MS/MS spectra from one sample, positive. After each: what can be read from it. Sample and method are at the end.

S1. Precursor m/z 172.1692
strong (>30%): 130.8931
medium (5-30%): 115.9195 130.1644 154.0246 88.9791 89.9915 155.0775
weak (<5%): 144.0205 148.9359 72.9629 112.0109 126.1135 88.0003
Ion formula probably C10H22NO+. A better scan would help confirm this. Some main peaks are unassigned, so the spectrum may be mixed. The spectrum may be mixed. Retention 41.8 min. Energy setting: 35.

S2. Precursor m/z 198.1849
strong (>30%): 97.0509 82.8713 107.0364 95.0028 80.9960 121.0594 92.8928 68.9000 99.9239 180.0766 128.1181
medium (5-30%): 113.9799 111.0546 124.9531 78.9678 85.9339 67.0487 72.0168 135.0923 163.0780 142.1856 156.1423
Ion formula probably C12H24NO+. Some main peaks are unassigned, so the spectrum may be mixed. Retention 41.8 min. Energy setting: 35.

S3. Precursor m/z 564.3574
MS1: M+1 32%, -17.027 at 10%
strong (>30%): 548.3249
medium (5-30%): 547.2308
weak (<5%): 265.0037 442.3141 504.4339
Formula candidates: C28H56NO6P2+ (64% of fragment height). Top candidate: [M+H]+ of C28H55NO6P2. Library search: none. Retention 42.0 min. Energy setting: 35.

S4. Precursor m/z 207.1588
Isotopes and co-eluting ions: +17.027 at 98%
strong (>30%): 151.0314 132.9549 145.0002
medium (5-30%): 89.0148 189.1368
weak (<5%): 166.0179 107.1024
Ion formula probably C10H23O4+. A better scan would help confirm this. Some main peaks are unassigned, so the spectrum may be mixed. Retention 42.2 min. Energy setting: 35.

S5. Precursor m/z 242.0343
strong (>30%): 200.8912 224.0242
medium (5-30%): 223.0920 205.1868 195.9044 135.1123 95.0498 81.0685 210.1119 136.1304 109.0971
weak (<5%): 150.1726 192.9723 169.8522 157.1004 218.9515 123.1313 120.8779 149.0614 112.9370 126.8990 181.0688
Losses from the precursor: H2O to 224.0242. No formula scored well. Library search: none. The spectrum may be mixed. Retention 42.2 min. Energy setting: 35.

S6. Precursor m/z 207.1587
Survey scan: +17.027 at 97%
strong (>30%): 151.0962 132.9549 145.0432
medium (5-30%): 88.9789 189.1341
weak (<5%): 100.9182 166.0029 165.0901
Ion formula probably C10H23O4+. Some main peaks are unassigned, so the spectrum may be mixed. Retention 42.3 min. Energy setting: 35.

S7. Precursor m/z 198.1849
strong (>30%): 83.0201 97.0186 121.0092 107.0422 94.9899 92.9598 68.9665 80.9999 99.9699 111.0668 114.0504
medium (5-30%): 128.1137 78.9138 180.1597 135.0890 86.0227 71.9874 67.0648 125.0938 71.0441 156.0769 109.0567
Ion formula probably C12H24NO+. Some main peaks are unassigned, so the spectrum may be mixed. Retention 42.3 min. Energy setting: 35.

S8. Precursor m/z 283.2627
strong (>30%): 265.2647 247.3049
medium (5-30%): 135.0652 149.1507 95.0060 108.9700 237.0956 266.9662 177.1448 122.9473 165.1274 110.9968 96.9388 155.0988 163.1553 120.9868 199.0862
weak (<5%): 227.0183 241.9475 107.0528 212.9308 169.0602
No formula scored well. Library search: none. The spectrum may be mixed. Retention 42.3 min. Energy setting: 35.

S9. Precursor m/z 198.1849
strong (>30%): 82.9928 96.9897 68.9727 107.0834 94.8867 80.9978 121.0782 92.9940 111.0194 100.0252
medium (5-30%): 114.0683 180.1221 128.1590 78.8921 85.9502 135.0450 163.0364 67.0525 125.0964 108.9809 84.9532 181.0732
No formula scored well. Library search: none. Retention 42.3 min. Energy setting: 35.

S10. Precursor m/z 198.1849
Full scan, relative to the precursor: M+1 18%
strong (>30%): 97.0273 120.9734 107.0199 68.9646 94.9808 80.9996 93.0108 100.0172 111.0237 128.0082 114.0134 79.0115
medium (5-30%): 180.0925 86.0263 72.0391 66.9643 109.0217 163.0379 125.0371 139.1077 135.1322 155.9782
Ion formula probably C12H24NO+. Some main peaks are unassigned, so the spectrum may be mixed. Retention 42.7 min. Energy setting: 35.

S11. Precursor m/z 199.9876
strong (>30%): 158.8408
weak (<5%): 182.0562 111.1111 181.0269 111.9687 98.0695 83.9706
Reads as inorganic or metal-containing ion. A better scan would help confirm this. Confidence 0.78. The spectrum may be mixed. Retention 42.7 min. Energy setting: 35.

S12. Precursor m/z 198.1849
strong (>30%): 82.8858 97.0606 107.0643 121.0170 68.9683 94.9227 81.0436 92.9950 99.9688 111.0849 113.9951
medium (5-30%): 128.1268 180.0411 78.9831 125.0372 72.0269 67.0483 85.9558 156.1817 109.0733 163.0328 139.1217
Ion formula probably C12H24NO+. Some main peaks are unassigned, so the spectrum may be mixed. The spectrum may be mixed. Retention 42.7 min. Energy setting: 35.

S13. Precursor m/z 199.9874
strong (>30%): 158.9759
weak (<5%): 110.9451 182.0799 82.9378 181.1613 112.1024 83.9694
Reads as inorganic or metal-containing ion. A better scan would help confirm this. Confidence 0.78. Retention 42.8 min. Energy setting: 35.

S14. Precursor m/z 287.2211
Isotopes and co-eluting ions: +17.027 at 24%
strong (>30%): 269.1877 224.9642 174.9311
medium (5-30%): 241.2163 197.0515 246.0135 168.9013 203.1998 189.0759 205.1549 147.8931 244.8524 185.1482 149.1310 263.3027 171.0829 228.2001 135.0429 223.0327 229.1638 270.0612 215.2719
Ion formula probably C16H31O4+. Some main peaks are unassigned, so the spectrum may be mixed. Retention 43.1 min. Energy setting: 35.

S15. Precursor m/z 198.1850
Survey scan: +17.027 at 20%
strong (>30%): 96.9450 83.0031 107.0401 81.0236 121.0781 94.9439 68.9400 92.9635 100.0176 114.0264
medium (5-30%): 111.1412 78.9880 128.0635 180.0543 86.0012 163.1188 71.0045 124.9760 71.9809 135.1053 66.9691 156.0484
Ion formula probably C12H24NO+. Some main peaks are unassigned, so the spectrum may be mixed. Retention 43.1 min. Energy setting: 35.

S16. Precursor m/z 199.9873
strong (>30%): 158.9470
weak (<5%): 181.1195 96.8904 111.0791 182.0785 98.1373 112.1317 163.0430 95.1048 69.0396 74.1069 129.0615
Reads as inorganic or metal-containing ion. A better scan would help confirm this. Confidence 0.78. Retention 43.2 min. Energy setting: 35.

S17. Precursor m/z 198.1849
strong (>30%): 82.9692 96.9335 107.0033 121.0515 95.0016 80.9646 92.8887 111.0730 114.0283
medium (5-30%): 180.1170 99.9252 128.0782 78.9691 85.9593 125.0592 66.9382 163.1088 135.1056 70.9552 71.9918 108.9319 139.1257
Ion formula probably C12H24NO+. Some main peaks are unassigned, so the spectrum may be mixed. Retention 43.2 min. Energy setting: 35.

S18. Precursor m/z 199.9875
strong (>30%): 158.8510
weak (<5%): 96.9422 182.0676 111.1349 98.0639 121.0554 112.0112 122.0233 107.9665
Reads as inorganic or metal-containing ion. A better scan would help confirm this. Confidence 0.78. Retention 43.2 min. Energy setting: 35.

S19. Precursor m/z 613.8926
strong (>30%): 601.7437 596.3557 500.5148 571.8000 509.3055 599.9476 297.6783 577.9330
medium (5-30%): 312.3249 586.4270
Reads as inorganic or metal-containing ion. Confidence 0.65. The spectrum may be mixed. Retention 43.4 min. Energy setting: 35.

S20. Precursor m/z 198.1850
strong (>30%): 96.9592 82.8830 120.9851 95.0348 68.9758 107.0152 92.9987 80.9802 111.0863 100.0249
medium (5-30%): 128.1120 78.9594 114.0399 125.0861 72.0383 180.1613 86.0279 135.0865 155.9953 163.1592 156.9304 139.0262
Ion formula probably C12H24NO+. Some main peaks are unassigned, so the spectrum may be mixed. The spectrum may be mixed. Retention 43.6 min. Energy setting: 35.

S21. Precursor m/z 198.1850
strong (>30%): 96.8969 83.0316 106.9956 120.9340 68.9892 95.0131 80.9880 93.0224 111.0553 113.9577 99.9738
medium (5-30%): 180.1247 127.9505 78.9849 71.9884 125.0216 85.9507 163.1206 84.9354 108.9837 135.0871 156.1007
Ion formula probably C12H24NO+. Some main peaks are unassigned, so the spectrum may be mixed. Retention 43.6 min. Energy setting: 35.

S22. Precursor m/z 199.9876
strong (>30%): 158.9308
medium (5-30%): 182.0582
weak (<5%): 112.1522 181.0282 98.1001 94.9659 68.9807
Reads as inorganic or metal-containing ion. A better scan would help confirm this. Confidence 0.78. Retention 43.6 min. Energy setting: 35.

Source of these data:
Mass spectrometer: LTQ-FT (Thermo Fisher Scientific)
Run details: blank or medium control
Dataset: LC-MS analysis of parsley
